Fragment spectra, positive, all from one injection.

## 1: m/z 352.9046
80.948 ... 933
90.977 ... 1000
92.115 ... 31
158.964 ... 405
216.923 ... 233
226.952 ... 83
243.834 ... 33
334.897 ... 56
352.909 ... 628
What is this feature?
Likely inorganic or metal-containing ion. Estimated probability 0.80. tR 37 s.

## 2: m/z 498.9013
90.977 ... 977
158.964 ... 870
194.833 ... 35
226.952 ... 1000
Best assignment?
Probably not a sample metabolite as such: salt cluster ion, C7H3O10F6Na6+. Estimated probability 0.96. tR 37 s.

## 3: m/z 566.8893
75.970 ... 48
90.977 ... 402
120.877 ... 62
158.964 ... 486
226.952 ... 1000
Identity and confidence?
Likely inorganic or metal-containing ion. Estimated probability 0.80. tR 37 s.

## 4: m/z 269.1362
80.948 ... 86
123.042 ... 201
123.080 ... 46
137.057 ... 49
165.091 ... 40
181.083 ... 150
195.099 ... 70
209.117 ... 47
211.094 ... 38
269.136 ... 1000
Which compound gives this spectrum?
C12H22NaO5+; most likely C12H22O5 as [M+Na]+. No structure assigned. Estimated probability 0.84. tR 226 s.

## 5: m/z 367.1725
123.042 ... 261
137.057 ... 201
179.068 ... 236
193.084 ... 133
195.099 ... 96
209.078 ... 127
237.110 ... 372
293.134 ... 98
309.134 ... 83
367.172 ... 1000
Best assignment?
C17H28NaO7+; most likely C17H28O7 as [M+Na]+. No structure assigned. Estimated probability 0.70. tR 261 s.

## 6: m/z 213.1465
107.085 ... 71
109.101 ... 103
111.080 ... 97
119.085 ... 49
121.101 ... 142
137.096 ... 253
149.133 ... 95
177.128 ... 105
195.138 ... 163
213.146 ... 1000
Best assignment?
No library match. Formula: undetermined. Small ions: 137.096 C9H13O+, 121.101 C9H13+, 111.080 C7H11O+, 109.101 C8H13+, 107.085 C8H11+. tR 281 s.

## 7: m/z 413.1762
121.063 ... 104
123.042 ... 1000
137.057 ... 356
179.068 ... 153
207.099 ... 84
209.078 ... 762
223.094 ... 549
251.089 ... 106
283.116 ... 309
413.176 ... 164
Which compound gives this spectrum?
Main product ions: 223.094 C10H16NaO4+, 209.078 C9H14NaO4+. Tentative composition C18H30NaO9+. Estimated probability 0.66. tR 284 s.

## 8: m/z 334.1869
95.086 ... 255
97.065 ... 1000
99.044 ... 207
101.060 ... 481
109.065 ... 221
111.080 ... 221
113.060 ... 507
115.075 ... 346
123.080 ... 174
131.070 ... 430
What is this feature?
C15H28NO7+; most likely C15H24O7 as [M+NH4]+. No structure assigned. Estimated probability 0.88. tR 285 s.

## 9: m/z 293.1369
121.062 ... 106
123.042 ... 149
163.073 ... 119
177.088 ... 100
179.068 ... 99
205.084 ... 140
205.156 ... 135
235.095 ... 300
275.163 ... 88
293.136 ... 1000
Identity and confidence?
Fragments: 235.095 C11H16NaO4+, 205.084 C10H14NaO3+. C14H22NaO5+; most likely C14H22O5 as [M+Na]+. No structure assigned. Estimated probability 0.84. tR 302 s.

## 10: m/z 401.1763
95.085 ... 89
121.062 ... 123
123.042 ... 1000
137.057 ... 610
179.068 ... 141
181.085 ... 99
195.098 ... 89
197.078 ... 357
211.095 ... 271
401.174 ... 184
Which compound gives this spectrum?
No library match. Formula: undetermined. Small ions: 95.085 C7H11+. tR 310 s.

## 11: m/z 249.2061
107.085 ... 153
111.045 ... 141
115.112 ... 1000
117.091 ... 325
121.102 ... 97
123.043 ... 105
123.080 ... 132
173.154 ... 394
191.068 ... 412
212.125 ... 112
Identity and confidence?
C13H29O4+; most likely C13H28O4 as [M+H]+. No structure assigned. Likely class: Organooxygen compounds. Estimated probability 0.90. tR 315 s.
Chance of each structure for C13H28O4 [M+H]+: Tri(propylene glycol) butyl ether, CCCCOCC(C)OCC(C)OCC(C)O (0.18); 2-[2-(2-butoxypropoxy)propoxy]propan-1-ol, CCCCOC(C)COC(C)COC(C)CO (0.05); 3-[3-(3-butoxypropoxy)propoxy]propan-1-ol, CCCCOCCCOCCCOCCCO (0.04); something else (0.73)

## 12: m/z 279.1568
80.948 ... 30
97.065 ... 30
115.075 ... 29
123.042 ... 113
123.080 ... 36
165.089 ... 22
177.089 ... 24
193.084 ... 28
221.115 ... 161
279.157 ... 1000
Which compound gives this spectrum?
Tentative composition C14H24NaO4+. Estimated probability 0.67. tR 325 s.

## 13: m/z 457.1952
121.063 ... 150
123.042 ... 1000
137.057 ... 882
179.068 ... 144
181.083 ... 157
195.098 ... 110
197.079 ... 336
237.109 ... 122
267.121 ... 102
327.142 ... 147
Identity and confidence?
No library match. Candidate ion formulas, none certain: C22H30N2NaO7+ (score 0.21, explains 97%). tR 327 s.

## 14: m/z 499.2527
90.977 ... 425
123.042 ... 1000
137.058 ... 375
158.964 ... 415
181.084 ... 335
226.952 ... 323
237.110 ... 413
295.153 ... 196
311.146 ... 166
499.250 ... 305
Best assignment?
Tentative composition C23H40NaO10+. Estimated probability 0.75. tR 336 s.

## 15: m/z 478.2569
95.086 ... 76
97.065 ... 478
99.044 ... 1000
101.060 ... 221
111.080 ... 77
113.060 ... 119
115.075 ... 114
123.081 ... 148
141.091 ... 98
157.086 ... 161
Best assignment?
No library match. Candidate ion formulas, none certain: C22H41NO8P+ (score 0.40, explains 90%). Small ions: 157.086 C8H13O3+, 113.060 C6H9O2+, 101.060 C5H9O2+, 99.044 C5H7O2+, 97.065 C6H9O+. tR 340 s.

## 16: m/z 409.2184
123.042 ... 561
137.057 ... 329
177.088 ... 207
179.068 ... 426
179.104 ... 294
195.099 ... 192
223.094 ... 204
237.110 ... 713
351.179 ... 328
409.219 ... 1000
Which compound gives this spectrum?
C20H34NaO7+; most likely C20H34O7 as [M+Na]+. No structure assigned. Estimated probability 0.89. tR 346 s.

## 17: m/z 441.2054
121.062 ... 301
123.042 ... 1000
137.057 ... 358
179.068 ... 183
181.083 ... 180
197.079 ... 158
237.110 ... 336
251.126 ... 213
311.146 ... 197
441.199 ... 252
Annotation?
Probably not a sample metabolite as such: magnesium adduct ion, MgC17H34N2O8Na+. Estimated probability 0.56. tR 348 s.

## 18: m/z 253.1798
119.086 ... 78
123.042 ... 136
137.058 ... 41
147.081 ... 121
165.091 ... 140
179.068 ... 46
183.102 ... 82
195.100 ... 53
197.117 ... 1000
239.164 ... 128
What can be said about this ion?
Peaks explained: 239.164 C14H23O3+, 197.117 C11H17O3+, 183.102 C10H15O3+, 165.091 C10H13O2+, 119.086 C9H11+. C15H25O3+; most likely C15H24O3 as [M+H]+. No structure assigned. Estimated probability 0.90. tR 349 s.

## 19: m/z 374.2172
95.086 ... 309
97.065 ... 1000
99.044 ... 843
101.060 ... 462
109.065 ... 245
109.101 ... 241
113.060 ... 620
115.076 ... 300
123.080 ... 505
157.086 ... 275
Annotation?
Fragments: 113.060 C6H9O2+, 101.060 C5H9O2+, 99.044 C5H7O2+, 97.065 C6H9O+. C18H32NO7+; most likely C18H28O7 as [M+NH4]+. No structure assigned. Estimated probability 0.74. tR 359 s.

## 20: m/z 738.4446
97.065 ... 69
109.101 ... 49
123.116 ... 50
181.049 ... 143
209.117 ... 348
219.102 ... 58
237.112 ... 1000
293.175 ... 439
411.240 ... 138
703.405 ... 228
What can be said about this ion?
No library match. Candidate ion formulas, none certain: C39H64NO12+ (score 0.21, explains 90%). Small ions: 97.065 C6H9O+. tR 364 s.

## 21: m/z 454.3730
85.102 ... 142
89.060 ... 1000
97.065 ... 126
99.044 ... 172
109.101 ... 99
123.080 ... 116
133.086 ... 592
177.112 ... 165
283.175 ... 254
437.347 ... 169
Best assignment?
Tentatively CCCCCCCCCCCOCCOCCOCCOCCOCCOCCO or a related isomer (C23H48O7, [M+NH4]+). Likely class: Organooxygen compounds. Estimated probability 0.62. tR 367 s.
Chance of each structure for C23H48O7 [M+NH4]+: CCCCCCCCCCCOCCOCCOCCOCCOCCOCCO (0.62); something else (0.38)

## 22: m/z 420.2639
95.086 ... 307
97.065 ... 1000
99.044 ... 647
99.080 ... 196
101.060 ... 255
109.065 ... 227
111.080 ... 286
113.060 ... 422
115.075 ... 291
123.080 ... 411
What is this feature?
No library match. Formula: undetermined. Small ions: 115.075 C6H11O2+, 113.060 C6H9O2+, 99.044 C5H7O2+, 97.065 C6H9O+, 95.086 C7H11+. tR 372 s.

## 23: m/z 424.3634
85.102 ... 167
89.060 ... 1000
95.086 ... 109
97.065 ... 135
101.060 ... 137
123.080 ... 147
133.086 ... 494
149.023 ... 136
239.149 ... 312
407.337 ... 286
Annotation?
Likely Laureth-5, CCCCCCCCCCCCOCCOCCOCCOCCOCCO or a close isomer (C22H46O6, [M+NH4]+). Likely class: Organooxygen compounds. Estimated probability 0.77. tR 378 s.
Chance of each structure for C22H46O6 [M+NH4]+: Laureth-5, CCCCCCCCCCCCOCCOCCOCCOCCOCCO (0.77); something else (0.23)

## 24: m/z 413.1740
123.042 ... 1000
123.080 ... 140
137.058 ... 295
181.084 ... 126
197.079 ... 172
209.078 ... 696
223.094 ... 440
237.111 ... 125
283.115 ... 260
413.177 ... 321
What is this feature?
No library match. Formula: undetermined. tR 383 s.

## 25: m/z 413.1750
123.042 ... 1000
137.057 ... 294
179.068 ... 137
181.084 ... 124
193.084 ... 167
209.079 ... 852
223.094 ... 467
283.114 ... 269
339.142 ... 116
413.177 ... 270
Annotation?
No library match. Formula: undetermined. tR 405 s.

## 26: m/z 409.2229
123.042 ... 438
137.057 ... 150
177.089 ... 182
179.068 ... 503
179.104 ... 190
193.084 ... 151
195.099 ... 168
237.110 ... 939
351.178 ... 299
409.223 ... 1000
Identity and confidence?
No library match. Formula: undetermined. tR 430 s.

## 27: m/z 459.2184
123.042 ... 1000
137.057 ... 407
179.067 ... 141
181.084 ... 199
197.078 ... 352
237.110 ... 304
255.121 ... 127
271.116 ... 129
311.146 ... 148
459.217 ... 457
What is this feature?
Probably not a sample metabolite as such: magnesium adduct ion, MgC16H38N3O8Cl+. Estimated probability 0.57. tR 436 s.

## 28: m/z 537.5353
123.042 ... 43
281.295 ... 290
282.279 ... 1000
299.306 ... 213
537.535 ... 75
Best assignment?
Tentatively N-[2-(hexadecanoylamino)ethyl]hexadecanamide, CCCCCCCCCCCCCCCC(=O)NCCNC(=O)CCCCCCCCCCCCCCC or a related isomer (C34H68N2O2, [M+H]+). Likely class: Fatty Acyls. Estimated probability 0.51. tR 438 s.
Chance of each structure for C34H68N2O2 [M+H]+: N-[2-(hexadecanoylamino)ethyl]hexadecanamide, CCCCCCCCCCCCCCCC(=O)NCCNC(=O)CCCCCCCCCCCCCCC (0.42); 2-hexyl-N-[2-(2-hexyldecanoylamino)ethyl]decanamide, CCCCCCCCC(CCCCCC)C(=O)NCCNC(=O)C(CCCCCC)CCCCCCCC (0.04); something else (0.54)

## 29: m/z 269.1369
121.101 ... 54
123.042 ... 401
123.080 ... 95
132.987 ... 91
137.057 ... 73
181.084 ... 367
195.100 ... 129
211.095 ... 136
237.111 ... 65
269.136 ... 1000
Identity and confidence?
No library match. Candidate ion formulas, none certain: C12H22NaO5+ (score 0.19, explains 80%). Small ions: 121.101 C9H13+. tR 451 s.

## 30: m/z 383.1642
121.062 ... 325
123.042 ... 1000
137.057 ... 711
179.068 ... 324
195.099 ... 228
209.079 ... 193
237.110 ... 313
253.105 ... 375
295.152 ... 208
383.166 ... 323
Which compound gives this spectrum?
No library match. Formula: undetermined. tR 456 s.

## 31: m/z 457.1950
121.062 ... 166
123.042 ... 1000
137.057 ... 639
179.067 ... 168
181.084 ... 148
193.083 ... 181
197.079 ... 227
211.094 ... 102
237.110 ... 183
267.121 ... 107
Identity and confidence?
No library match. Candidate ion formulas, none certain: C22H30N2NaO7+ (score 0.20, explains 100%). tR 458 s.

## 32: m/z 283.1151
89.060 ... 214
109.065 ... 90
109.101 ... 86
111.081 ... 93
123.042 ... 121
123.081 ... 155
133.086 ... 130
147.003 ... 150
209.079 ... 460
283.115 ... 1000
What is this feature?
C12H20NaO6+; most likely C12H20O6 as [M+Na]+. No structure assigned. Estimated probability 0.71. tR 467 s.
Chance of each structure for C12H20O6 [M+Na]+: CC1(C)CC2(C)OOC(C3OOC(C)(C)O3)(C1)O2 (0.32); something else (0.68)

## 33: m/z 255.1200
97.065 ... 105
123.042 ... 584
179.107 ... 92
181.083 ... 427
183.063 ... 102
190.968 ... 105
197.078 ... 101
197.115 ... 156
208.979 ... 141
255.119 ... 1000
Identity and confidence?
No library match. Formula: undetermined. Small ions: 97.065 C6H9O+. tR 489 s.

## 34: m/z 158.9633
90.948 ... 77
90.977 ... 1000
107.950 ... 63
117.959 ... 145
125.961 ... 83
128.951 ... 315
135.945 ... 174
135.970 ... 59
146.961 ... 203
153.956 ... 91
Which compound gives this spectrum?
Likely inorganic or metal-containing ion. Estimated probability 0.80. tR 492 s.

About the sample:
Acquired on: Q Exactive
Run type: blank
Study: Coral Organelles
